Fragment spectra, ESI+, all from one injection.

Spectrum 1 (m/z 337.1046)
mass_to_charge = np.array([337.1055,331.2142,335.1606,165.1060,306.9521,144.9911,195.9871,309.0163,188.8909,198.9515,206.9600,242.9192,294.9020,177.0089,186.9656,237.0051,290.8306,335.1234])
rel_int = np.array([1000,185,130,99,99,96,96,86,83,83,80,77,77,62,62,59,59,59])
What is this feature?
Ion formula probably C15H18N3O4S+. The selected precursor is its M+1 isotope peak. Retention 1.7 min.

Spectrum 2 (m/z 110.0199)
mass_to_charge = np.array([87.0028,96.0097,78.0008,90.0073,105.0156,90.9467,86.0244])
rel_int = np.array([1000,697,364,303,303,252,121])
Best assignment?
Likely magnesium adduct ion: MgC2H4N3O+. A better scan would help confirm this. (p = 0.89). Retention 2.3 min.

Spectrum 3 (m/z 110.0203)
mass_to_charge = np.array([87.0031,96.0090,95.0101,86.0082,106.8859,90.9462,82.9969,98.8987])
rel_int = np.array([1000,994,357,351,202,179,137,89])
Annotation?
Likely magnesium adduct ion: MgC2H4N3O+. A better scan would help confirm this. (p = 0.90). Retention 2.8 min.

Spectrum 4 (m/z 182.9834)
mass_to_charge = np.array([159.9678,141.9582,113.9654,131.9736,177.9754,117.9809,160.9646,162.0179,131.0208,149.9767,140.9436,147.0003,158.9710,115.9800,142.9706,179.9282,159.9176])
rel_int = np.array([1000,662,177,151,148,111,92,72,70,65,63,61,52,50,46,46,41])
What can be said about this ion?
Likely inorganic or metal-containing ion. (p = 0.80). Retention 2.2 min.

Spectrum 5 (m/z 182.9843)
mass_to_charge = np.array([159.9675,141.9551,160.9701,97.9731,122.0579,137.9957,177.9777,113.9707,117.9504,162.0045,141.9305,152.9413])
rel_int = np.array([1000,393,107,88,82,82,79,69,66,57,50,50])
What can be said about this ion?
Likely inorganic or metal-containing ion. (p = 0.80). Retention 2.8 min.

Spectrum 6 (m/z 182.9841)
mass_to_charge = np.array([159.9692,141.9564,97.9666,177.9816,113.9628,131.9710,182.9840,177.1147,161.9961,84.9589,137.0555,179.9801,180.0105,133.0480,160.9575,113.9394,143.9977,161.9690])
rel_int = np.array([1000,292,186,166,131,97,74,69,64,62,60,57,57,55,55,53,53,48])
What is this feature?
Likely inorganic or metal-containing ion. (p = 0.80). Retention 1.8 min.

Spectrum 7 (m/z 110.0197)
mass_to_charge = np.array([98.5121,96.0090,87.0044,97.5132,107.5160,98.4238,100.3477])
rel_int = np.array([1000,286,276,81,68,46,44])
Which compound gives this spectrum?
Likely magnesium adduct ion: MgC2H7O2Na+. A better scan would help confirm this. (p = 0.80). Retention 2.5 min.

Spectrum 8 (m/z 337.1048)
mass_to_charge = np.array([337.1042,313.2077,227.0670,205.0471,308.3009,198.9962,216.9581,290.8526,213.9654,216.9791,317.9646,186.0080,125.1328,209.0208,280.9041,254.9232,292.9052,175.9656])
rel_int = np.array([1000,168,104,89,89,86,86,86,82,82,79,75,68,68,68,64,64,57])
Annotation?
Ion formula probably C18H18NaO5+. This ion alone may not settle the call. Retention 2.8 min.

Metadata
Sample origin: Mus musculus
Mass spectrometer: maXis
Study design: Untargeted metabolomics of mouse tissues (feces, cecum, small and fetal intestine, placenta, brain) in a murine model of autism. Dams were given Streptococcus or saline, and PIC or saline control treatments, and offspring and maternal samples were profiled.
This injection: treatment: Streptococcus with saline; material: feces
Title: CalTech murine model autism study
